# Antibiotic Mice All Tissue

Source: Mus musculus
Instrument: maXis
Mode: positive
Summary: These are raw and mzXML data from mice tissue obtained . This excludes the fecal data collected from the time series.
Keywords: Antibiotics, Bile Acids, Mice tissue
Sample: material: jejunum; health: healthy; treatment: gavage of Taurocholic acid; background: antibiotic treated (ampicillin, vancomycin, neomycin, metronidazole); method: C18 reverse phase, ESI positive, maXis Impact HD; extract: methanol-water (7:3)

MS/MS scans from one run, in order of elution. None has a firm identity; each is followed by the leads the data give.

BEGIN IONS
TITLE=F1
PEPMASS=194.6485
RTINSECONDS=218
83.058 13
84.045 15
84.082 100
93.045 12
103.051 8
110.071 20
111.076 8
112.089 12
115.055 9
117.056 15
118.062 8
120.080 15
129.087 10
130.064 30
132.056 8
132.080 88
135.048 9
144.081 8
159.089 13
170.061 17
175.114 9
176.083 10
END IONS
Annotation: No confident formula. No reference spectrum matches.

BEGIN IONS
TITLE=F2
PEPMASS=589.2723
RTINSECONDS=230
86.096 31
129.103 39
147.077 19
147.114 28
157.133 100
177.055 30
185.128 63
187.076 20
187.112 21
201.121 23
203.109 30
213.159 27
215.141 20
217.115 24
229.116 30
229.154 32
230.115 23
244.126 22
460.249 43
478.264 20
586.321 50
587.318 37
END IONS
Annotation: Fragments with one fitting formula: 129.103 C6H13N2O+, 86.096 C5H12N+. Commonly read as 86.096 (leucine or isoleucine immonium), though other structures fit. No confident formula. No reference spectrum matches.

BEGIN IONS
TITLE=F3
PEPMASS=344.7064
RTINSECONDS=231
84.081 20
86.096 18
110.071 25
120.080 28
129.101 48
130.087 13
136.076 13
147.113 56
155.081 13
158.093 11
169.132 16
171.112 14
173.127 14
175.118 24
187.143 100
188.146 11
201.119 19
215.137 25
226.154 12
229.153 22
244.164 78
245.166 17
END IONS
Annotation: Fragments with one fitting formula: 130.087 C6H12NO2+, 120.080 C8H10N+, 86.096 C5H12N+, 84.081 C5H10N+. Commonly read as 120.080 (phenylalanine immonium), 86.096 (leucine or isoleucine immonium), 84.081 (lysine or pipecolate immonium), though other structures fit. No confident formula. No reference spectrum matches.

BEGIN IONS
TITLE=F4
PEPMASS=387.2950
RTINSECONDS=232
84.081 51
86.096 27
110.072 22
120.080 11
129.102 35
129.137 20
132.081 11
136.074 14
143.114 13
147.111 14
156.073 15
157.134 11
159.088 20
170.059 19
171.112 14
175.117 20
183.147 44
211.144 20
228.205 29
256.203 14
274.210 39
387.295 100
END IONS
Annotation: Fragments with one fitting formula: 157.134 C8H17N2O+, 132.081 C9H10N+, 86.096 C5H12N+, 84.081 C5H10N+. Commonly read as 86.096 (leucine or isoleucine immonium), 84.081 (lysine or pipecolate immonium), though other structures fit. No confident formula. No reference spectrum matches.

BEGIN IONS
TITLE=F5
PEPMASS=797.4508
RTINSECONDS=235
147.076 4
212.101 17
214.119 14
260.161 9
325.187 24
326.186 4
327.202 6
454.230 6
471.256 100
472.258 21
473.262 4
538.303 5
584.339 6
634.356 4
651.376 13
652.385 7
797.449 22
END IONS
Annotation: C35H61N10O11+; most likely C35H60N10O11 as [M+H]+. No structure assigned. Confidence 0.71.
Peak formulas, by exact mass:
  m/z 147.076 C5H11N2O3+
  m/z 214.119 C9H16N3O3+
  m/z 326.186 C19H24N3O2+
  m/z 797.449 C35H61N10O11+ precursor

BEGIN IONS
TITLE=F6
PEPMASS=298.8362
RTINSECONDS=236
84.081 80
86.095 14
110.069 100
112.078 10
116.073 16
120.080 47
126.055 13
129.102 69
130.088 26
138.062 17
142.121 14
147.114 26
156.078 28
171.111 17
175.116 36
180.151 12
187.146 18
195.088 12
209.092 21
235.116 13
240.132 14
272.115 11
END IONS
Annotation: Fragments with one fitting formula: 86.095 C5H12N+, 84.081 C5H10N+. Commonly read as 84.081 (lysine or pipecolate immonium), though other structures fit. No confident formula. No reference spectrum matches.

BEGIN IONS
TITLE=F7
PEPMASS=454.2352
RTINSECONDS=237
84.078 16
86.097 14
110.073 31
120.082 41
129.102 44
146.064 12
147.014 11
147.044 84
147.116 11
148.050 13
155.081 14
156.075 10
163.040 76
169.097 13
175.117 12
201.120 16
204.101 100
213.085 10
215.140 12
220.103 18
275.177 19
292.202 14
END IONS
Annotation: C25H32N3O5+; most likely C25H31N3O5 as [M+H]+. No structure assigned. Confidence 0.80.
Peak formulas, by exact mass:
  m/z 86.097 C5H12N+
  m/z 129.102 C6H13N2O+
  m/z 147.044 C9H7O2+
  m/z 147.116 C11H15+
  m/z 155.081 C7H11N2O2+
  m/z 163.040 C9H7O3+
  m/z 169.097 C8H13N2O2+
  m/z 204.101 C12H14NO2+
  m/z 213.085 C9H13N2O4+
  m/z 215.140 C10H19N2O3+
  m/z 292.202 C16H26N3O2+ loss of C9H6O3

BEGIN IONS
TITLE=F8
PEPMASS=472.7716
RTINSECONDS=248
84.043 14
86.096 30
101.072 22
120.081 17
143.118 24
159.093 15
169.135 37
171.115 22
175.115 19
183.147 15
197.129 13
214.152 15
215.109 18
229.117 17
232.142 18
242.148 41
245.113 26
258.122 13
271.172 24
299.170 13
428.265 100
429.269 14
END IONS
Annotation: Fragments with one fitting formula: 143.118 C7H15N2O+, 120.081 C8H10N+, 101.072 C4H9N2O+, 86.096 C5H12N+. Commonly read as 120.081 (phenylalanine immonium), 86.096 (leucine or isoleucine immonium), though other structures fit. No confident formula. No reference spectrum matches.

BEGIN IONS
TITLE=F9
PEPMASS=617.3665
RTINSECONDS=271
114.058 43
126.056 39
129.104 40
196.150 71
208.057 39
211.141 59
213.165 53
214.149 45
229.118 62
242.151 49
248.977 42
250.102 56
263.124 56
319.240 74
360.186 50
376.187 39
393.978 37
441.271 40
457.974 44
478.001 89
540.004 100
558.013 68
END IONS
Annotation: C31H49N6O7+; most likely C31H48N6O7 as [M+H]+. No structure assigned. Class: Polypeptides. This scan alone may not settle the call. Confidence 0.91.
Peak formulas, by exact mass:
  m/z 211.141 C6H19N4O4+
  m/z 213.165 C16H21+
  m/z 250.102 C8H16N3O6+
  m/z 319.240 C24H31+
  m/z 360.186 C14H26N5O6+
  m/z 376.187 C19H26N3O5+

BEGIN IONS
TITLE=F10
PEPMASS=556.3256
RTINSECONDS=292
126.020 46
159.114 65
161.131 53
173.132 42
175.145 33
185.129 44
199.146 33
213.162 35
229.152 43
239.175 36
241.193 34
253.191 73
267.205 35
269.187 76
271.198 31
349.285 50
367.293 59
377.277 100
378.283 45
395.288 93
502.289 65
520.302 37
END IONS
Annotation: The ion is C29H50NO7S+. This scan alone may not settle the call.

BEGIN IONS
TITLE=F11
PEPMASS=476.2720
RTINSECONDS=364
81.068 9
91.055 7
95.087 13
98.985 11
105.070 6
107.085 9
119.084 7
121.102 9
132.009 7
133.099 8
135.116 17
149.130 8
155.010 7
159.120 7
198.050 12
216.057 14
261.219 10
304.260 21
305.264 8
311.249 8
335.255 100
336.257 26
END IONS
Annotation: Neutral losses: C2H8NO4P to 335.255. Fragments with one fitting formula: 135.116 C10H15+, 107.085 C8H11+, 105.070 C8H9+, 91.055 C7H7+. Tentative formulas, best first: C21H44NNaO7P+, score 0.30. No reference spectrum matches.

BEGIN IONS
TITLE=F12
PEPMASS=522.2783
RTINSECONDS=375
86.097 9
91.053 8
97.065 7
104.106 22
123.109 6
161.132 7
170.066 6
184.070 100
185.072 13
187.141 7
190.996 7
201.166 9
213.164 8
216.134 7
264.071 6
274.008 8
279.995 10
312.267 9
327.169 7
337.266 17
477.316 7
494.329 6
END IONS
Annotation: Best ion formula, uncertain: C24H45NO9P+. This scan alone may not settle the call.

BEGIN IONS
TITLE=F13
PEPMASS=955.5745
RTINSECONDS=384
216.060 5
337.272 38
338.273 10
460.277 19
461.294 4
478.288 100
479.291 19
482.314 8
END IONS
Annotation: Best ion formula, uncertain: C46H89N2O14P2+. Class: Glycerophospholipids. Confidence 0.82.
Peak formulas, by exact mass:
  m/z 337.272 C21H37O3+

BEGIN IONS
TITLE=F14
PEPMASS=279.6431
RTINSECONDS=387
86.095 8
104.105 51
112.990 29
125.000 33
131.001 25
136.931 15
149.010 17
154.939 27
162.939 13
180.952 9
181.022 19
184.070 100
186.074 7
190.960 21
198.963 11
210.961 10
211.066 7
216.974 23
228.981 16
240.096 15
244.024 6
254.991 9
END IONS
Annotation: No confident formula. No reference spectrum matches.

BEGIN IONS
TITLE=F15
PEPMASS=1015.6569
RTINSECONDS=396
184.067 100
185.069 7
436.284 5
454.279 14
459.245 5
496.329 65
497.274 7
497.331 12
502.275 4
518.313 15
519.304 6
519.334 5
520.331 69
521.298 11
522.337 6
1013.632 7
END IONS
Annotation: Best ion formula, uncertain: C48H100N2NaO14P2+. What was isolated is the M+2 isotope of that ion.

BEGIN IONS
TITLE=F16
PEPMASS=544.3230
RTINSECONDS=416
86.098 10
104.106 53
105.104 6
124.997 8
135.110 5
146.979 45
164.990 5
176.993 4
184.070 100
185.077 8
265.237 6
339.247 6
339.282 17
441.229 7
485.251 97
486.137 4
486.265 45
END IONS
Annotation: Neutral losses: C3H9N to 485.251. Fragments with one fitting formula: 104.106 C5H14NO+. Commonly read as 104.106 (choline), though other structures fit. No confident formula. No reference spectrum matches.

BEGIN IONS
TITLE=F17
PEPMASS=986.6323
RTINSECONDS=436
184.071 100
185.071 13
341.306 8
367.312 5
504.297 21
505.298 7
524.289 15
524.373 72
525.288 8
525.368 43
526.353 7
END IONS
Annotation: Best ion formula, uncertain: C46H96N2NaO14P2+. What was isolated is the M+1 isotope of that ion. Confidence 0.59.

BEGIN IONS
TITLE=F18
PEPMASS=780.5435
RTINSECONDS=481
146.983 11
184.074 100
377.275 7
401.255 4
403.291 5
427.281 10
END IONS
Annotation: Best ion formula, uncertain: C42H80NNaO8P+. This ion alone may not settle the call. Confidence 0.79.
Peak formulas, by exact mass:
  m/z 146.983 C4H4O4P+

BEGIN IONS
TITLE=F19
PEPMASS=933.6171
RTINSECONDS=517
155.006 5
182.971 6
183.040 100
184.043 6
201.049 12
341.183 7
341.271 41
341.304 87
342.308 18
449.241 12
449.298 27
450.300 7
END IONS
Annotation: Best ion formula, uncertain: C46H95O14P2+. This ion alone may not settle the call. Confidence 0.63.
Peak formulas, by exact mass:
  m/z 341.304 C21H41O3+

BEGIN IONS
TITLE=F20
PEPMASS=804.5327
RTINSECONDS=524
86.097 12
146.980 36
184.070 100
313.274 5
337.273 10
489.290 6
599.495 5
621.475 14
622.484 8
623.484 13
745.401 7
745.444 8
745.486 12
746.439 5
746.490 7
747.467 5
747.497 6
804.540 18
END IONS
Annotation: Best ion formula, uncertain: C42H79NO11P+. This scan alone may not settle the call.

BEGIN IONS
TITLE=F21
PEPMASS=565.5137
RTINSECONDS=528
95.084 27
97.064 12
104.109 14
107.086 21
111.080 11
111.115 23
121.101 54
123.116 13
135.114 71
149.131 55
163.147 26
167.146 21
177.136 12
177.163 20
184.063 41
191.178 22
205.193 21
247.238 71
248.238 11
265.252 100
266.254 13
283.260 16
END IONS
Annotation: Best ion formula, uncertain: C36H69O4+. This scan alone may not settle the call. Much of the strong signal is not assigned to this ion.

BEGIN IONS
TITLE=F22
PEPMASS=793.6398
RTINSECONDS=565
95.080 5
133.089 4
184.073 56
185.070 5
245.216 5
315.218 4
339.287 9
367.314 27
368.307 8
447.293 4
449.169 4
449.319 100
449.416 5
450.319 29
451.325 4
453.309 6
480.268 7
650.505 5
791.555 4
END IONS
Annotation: Best ion formula, uncertain: C43H90N2O8P+.
